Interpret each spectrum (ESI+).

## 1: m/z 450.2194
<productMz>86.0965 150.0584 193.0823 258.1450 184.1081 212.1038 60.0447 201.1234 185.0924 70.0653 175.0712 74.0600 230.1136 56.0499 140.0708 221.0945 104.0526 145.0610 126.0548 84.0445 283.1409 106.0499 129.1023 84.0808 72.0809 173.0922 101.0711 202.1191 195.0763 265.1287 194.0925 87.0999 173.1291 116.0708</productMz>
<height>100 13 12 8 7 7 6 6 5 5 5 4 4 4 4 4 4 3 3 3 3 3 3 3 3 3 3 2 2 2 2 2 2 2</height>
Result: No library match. No confident formula. Small ions: 86.0965 C5H12N+, 60.0447 C2H6NO+. Often a marker: 86.0965 (leucine or isoleucine immonium); isomers are possible. RT = 132 s

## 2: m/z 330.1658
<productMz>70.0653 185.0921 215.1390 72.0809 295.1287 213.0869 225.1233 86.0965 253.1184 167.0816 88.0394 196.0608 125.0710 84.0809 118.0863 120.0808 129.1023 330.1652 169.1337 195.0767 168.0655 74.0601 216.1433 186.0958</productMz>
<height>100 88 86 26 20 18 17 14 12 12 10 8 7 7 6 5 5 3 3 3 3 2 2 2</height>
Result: Tentatively Asp-Pro-Val, CC(C)C(NC(=O)C1CCCN1C(=O)C(N)CC(=O)O)C(=O)O or a related isomer (C14H23N3O6, [M+H]+). RT = 135 s.
Assigned peaks: m/z 330.1652 C14H24N3O6+ precursor; m/z 295.1287 C14H19N2O5+; m/z 253.1184 C12H17N2O4+; m/z 225.1233 C11H17N2O3+; m/z 215.1390 C10H19N2O3+; m/z 213.0869 C9H13N2O4+; m/z 196.0608 C9H10NO4+; m/z 185.0921 C8H13N2O3+; m/z 167.0816 C8H11N2O2+; m/z 129.1023 C6H13N2O+; m/z 125.0710 C6H9N2O+; m/z 120.0808 C8H10N+; m/z 118.0863 C5H12NO2+; m/z 88.0394 C3H6NO2+; m/z 86.0965 C5H12N+; m/z 84.0809 C5H10N+; m/z 72.0809 C4H10N+; m/z 70.0653 C4H8N+
Candidates for C14H23N3O6 [M+H]+, with the chance of each: Asp-Pro-Val, CC(C)C(NC(=O)C1CCCN1C(=O)C(N)CC(=O)O)C(=O)O: 67%; not listed: 33%

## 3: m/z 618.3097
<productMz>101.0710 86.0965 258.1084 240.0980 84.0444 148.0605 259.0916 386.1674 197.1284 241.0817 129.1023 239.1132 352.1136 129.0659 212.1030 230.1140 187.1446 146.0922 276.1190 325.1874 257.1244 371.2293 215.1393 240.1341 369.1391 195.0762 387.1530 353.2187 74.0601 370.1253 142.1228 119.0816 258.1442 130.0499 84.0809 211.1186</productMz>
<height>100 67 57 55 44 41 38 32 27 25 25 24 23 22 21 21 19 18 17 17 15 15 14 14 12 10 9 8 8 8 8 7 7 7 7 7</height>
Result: Ion formula probably C25H44N7O11+. RT = 127 s.
Assigned peaks: m/z 386.1674 C15H24N5O7+; m/z 371.2293 C17H31N4O5+; m/z 370.1253 C15H20N3O8+; m/z 369.1391 C14H25O11+; m/z 353.2187 C17H29N4O4+; m/z 352.1136 C15H18N3O7+; m/z 325.1874 C15H25N4O4+; m/z 276.1190 C10H18N3O6+; m/z 259.0916 C10H15N2O6+; m/z 258.1442 C11H20N3O4+; m/z 258.1084 C10H16N3O5+; m/z 257.1244 C10H17N4O4+; m/z 241.0817 C10H13N2O5+; m/z 240.1341 C11H18N3O3+; m/z 240.0980 C10H14N3O4+; m/z 215.1393 C10H19N2O3+; m/z 212.1030 C9H14N3O3+; m/z 197.1284 C10H17N2O2+; m/z 195.0762 C9H11N2O3+; m/z 187.1446 C9H19N2O2+; m/z 148.0605 C5H10NO4+; m/z 146.0922 C5H12N3O2+; m/z 142.1228 C8H16NO+; m/z 130.0499 C5H8NO3+; m/z 129.1023 C6H13N2O+; m/z 129.0659 C5H9N2O2+; m/z 119.0816 C4H11N2O2+; m/z 101.0710 C4H9N2O+; m/z 86.0965 C5H12N+; m/z 84.0809 C5H10N+; m/z 84.0444 C4H6NO+; m/z 74.0601 C3H8NO+

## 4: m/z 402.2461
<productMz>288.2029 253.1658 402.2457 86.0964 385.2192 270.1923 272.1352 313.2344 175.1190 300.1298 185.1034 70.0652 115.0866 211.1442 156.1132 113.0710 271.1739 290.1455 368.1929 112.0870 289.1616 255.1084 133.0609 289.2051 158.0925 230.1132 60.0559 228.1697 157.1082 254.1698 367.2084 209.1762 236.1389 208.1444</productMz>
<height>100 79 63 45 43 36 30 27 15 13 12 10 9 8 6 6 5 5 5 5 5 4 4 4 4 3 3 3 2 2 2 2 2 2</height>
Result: C16H32N7O5+; most likely C16H31N7O5 as [M+H]+. No structure assigned. RT = 123 s.
Assigned peaks: m/z 402.2457 C16H32N7O5+ precursor; m/z 385.2192 C16H29N6O5+; m/z 313.2344 C14H29N6O2+; m/z 300.1298 C11H18N5O5+; m/z 290.1455 C10H20N5O5+; m/z 289.1616 C10H21N6O4+; m/z 288.2029 C12H26N5O3+; m/z 272.1352 C10H18N5O4+; m/z 270.1923 C12H24N5O2+; m/z 255.1084 C10H15N4O4+; m/z 253.1658 C12H21N4O2+; m/z 211.1442 C11H19N2O2+; m/z 185.1034 C7H13N4O2+; m/z 175.1190 C6H15N4O2+; m/z 156.1132 C7H14N3O+; m/z 133.0609 C4H9N2O3+; m/z 115.0866 C5H11N2O+; m/z 113.0710 C5H9N2O+; m/z 112.0870 C5H10N3+; m/z 86.0964 C5H12N+; m/z 70.0652 C4H8N+
Candidates for C16H31N7O5 [M+H]+, with the chance of each: leucylasparagylarginine, CC(C)CC(N)C(=O)NC(CC(N)=O)C(=O)NC(CCCN=C(N)N)C(=O)O: 9%; Ile-Arg-Asn, CCC(C)C(N)C(=O)NC(CCCN=C(N)N)C(=O)NC(CC(N)=O)C(=O)O: 8%; Ile-Asn-Arg, CCC(C)C(N)C(=O)NC(CC(N)=O)C(=O)NC(CCCN=C(N)N)C(=O)O: 6%; Asn-Leu-Arg, CC(C)CC(NC(=O)C(N)CC(N)=O)C(=O)NC(CCCN=C(N)N)C(=O)O: 6%; Leu-Arg-Asn, CC(C)CC(N)C(=O)NC(CCCN=C(N)N)C(=O)NC(CC(N)=O)C(=O)O: 5%; not listed: 66%

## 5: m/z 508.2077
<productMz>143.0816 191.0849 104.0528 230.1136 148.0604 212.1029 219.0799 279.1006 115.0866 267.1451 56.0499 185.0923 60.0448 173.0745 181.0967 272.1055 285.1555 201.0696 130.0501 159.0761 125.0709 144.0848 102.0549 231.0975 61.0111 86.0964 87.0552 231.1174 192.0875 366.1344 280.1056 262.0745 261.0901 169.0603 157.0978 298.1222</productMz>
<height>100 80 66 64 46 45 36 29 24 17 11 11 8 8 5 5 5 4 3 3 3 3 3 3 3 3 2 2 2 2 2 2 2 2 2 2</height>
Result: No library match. No confident formula. Small ions: 148.0604 C5H10NO4+, 143.0816 C6H11N2O2+, 115.0866 C5H11N2O+, 60.0448 C2H6NO+, 56.0499 C3H6N+. RT = 125 s

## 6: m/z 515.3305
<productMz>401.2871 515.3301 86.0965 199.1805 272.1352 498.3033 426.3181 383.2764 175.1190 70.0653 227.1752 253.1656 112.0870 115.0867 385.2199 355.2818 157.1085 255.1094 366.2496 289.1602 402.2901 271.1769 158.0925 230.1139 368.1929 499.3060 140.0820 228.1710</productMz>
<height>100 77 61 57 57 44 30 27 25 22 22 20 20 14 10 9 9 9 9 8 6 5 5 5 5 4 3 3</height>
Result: C22H43N8O6+; most likely C22H42N8O6 as [M+H]+. No structure assigned. RT = 124 s.
Assigned peaks: m/z 515.3301 C22H43N8O6+ precursor; m/z 498.3033 C22H40N7O6+; m/z 426.3181 C20H40N7O3+; m/z 401.2871 C18H37N6O4+; m/z 385.2199 C16H29N6O5+; m/z 383.2764 C18H35N6O3+; m/z 368.1929 C16H26N5O5+; m/z 366.2496 C18H32N5O3+; m/z 355.2818 C17H35N6O2+; m/z 272.1352 C10H18N5O4+; m/z 271.1769 C12H23N4O3+; m/z 253.1656 C12H21N4O2+; m/z 227.1752 C12H23N2O2+; m/z 199.1805 C11H23N2O+; m/z 175.1190 C6H15N4O2+; m/z 158.0925 C6H12N3O2+; m/z 157.1085 C6H13N4O+; m/z 115.0867 C5H11N2O+; m/z 112.0870 C5H10N3+; m/z 86.0965 C5H12N+; m/z 70.0653 C4H8N+

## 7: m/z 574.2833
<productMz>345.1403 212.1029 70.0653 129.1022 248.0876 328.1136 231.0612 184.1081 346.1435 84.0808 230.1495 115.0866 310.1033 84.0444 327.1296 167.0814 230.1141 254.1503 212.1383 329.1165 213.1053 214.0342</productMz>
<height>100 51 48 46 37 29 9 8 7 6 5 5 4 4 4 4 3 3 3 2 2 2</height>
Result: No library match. No confident formula. Small ions: 129.1022 C6H13N2O+, 84.0808 C5H10N+, 70.0653 C4H8N+. Often a marker: 70.0653 (proline immonium); isomers are possible. RT = 128 s

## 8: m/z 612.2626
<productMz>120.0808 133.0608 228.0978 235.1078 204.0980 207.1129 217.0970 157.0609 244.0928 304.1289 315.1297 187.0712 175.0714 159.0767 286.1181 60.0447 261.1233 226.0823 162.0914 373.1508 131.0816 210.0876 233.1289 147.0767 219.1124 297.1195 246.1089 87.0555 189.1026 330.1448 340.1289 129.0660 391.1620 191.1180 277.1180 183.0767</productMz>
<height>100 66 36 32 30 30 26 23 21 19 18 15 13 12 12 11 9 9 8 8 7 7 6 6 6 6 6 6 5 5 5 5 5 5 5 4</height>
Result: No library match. No confident formula. Small ions: 159.0767 C6H11N2O3+, 157.0609 C6H9N2O3+, 147.0767 C5H11N2O3+, 131.0816 C5H11N2O2+, 120.0808 C8H10N+, 87.0555 C3H7N2O+, 60.0447 C2H6NO+. Often a marker: 120.0808 (phenylalanine immonium); isomers are possible. RT = 132 s

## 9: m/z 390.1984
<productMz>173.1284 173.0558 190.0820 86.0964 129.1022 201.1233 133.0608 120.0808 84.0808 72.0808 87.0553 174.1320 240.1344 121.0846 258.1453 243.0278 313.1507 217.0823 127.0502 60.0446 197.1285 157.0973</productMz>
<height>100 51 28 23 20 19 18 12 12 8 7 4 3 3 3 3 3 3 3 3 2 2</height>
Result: Ion formula probably C15H28N5O7+. RT = 122 s.
Assigned peaks: m/z 201.1233 C9H17N2O3+; m/z 190.0820 C6H12N3O4+; m/z 173.1284 C8H17N2O2+; m/z 173.0558 C6H9N2O4+; m/z 133.0608 C4H9N2O3+; m/z 129.1022 C6H13N2O+; m/z 120.0808 C8H10N+; m/z 87.0553 C3H7N2O+; m/z 86.0964 C5H12N+; m/z 84.0808 C5H10N+; m/z 72.0808 C4H10N+
Candidates for C15H27N5O7 [M+H]+, with the chance of each: CC(C)CC(NC(=O)C(N)CO)C(=O)NCC(=O)NCC(=O)NCC(=O)O (in silico): 4%; CCC(C)C(NC(=O)C(N)CO)C(=O)NCC(=O)NC(CC(N)=O)C(=O)O (in silico): 3%; CC(C)CC(NC(=O)C(N)CO)C(=O)NCC(=O)NC(CC(N)=O)C(=O)O (in silico): 3%; not listed: 90%

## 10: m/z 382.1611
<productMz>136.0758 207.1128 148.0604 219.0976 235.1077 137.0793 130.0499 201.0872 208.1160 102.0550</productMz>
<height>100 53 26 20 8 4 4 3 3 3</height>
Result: Tentatively Tyr-Ala-Glu, CC(NC(=O)C(N)Cc1ccc(O)cc1)C(=O)NC(CCC(=O)O)C(=O)O or a related isomer (C17H23N3O7, [M+H]+). RT = 126 s.
Assigned peaks: m/z 235.1077 C12H15N2O3+; m/z 219.0976 C8H15N2O5+; m/z 207.1128 C11H15N2O2+; m/z 148.0604 C5H10NO4+; m/z 136.0758 C8H10NO+
Candidates for C17H23N3O7 [M+H]+, with the chance of each: Tyr-Ala-Glu, CC(NC(=O)C(N)Cc1ccc(O)cc1)C(=O)NC(CCC(=O)O)C(=O)O: 54%; not listed: 46%

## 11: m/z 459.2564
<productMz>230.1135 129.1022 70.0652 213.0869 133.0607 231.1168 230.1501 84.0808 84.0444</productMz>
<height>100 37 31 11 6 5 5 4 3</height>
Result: Ion formula probably C19H35N6O7+. RT = 122 s.
Assigned peaks: m/z 230.1501 C10H20N3O3+; m/z 230.1135 C9H16N3O4+; m/z 213.0869 C9H13N2O4+; m/z 133.0607 C4H9N2O3+; m/z 129.1022 C6H13N2O+; m/z 70.0652 C4H8N+

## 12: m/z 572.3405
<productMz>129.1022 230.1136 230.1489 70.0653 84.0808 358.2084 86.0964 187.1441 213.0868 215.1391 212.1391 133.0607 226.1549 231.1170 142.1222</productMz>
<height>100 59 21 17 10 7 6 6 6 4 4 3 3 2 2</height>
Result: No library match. No confident formula. Small ions: 129.1022 C6H13N2O+, 86.0964 C5H12N+, 84.0808 C5H10N+, 70.0653 C4H8N+. Often a marker: 70.0653 (proline immonium); isomers are possible. RT = 123 s

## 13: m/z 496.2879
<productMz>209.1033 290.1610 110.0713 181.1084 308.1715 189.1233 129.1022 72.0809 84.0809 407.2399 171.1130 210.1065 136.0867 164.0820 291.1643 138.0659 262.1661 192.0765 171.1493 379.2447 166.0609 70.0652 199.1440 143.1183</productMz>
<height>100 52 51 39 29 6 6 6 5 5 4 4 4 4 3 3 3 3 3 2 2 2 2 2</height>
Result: C22H38N7O6+; most likely C22H37N7O6 as [M+H]+. No structure assigned. RT = 135 s.
Assigned peaks: m/z 407.2399 C19H31N6O4+; m/z 308.1715 C14H22N5O3+; m/z 290.1610 C14H20N5O2+; m/z 209.1033 C9H13N4O2+; m/z 189.1233 C8H17N2O3+; m/z 181.1084 C8H13N4O+; m/z 171.1130 C8H15N2O2+; m/z 136.0867 C7H10N3+; m/z 129.1022 C6H13N2O+; m/z 110.0713 C5H8N3+; m/z 84.0809 C5H10N+; m/z 72.0809 C4H10N+
Candidates for C22H37N7O6 [M+H]+, with the chance of each: CC(NC(=O)C(NC(=O)C(NC(=O)C(C)NC(=O)C(N)Cc1cnc[nH]1)C(C)C)C(C)C)C(=O)O (in silico): 15%; not listed: 85%

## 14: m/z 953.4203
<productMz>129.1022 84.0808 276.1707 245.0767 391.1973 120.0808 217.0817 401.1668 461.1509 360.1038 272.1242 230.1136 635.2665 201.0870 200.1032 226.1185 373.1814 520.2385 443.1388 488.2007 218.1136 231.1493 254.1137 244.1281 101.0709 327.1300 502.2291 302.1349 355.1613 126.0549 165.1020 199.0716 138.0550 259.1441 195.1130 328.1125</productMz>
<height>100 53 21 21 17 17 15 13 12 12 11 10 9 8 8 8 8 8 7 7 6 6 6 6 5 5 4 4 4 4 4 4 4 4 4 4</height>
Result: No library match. No confident formula. Small ions: 129.1022 C6H13N2O+, 120.0808 C8H10N+, 101.0709 C4H9N2O+, 84.0808 C5H10N+. Often a marker: 120.0808 (phenylalanine immonium), 84.0808 (lysine or pipecolate immonium); isomers are possible. RT = 135 s

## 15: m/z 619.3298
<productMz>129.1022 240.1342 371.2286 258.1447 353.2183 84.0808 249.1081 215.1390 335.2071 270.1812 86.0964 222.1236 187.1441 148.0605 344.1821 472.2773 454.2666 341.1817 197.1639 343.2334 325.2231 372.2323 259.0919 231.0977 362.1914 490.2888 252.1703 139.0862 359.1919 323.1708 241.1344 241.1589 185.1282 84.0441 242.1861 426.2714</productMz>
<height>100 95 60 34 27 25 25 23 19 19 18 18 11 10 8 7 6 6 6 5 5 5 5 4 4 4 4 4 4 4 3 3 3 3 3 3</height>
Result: C26H47N6O11+; most likely C26H46N6O11 as [M+H]+. No structure assigned. RT = 131 s.
Assigned peaks: m/z 472.2773 C21H38N5O7+; m/z 454.2666 C21H36N5O6+; m/z 362.1914 C15H28N3O7+; m/z 353.2183 C17H29N4O4+; m/z 344.1821 C15H26N3O6+; m/z 343.2334 C16H31N4O4+; m/z 341.1817 C15H25N4O5+; m/z 325.2231 C16H29N4O3+; m/z 270.1812 C13H24N3O3+; m/z 259.0919 C10H15N2O6+; m/z 258.1447 C11H20N3O4+; m/z 249.1081 C9H17N2O6+; m/z 240.1342 C11H18N3O3+; m/z 231.0977 C9H15N2O5+; m/z 222.1236 C11H16N3O2+; m/z 215.1390 C10H19N2O3+; m/z 197.1639 C11H21N2O+; m/z 187.1441 C9H19N2O2+; m/z 148.0605 C5H10NO4+; m/z 129.1022 C6H13N2O+; m/z 86.0964 C5H12N+; m/z 84.0808 C5H10N+
Candidates for C26H46N6O11 [M+H]+, with the chance of each: CC(C)CC(N)C(=O)NC(CCCCN)C(=O)NC(CCC(=O)O)C(=O)NC(C(=O)NC(CCC(=O)O)C(=O)O)C(C)O (in silico): 6%; CC(C)CC(NC(=O)C(NC(=O)C(CCC(=O)O)NC(=O)C(N)CCCCN)C(C)O)C(=O)NC(CCC(=O)O)C(=O)O (in silico): 5%; not listed: 89%

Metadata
Species named by the depositors: Mammalia
Mass spectrometer: Q Exactive
Preparation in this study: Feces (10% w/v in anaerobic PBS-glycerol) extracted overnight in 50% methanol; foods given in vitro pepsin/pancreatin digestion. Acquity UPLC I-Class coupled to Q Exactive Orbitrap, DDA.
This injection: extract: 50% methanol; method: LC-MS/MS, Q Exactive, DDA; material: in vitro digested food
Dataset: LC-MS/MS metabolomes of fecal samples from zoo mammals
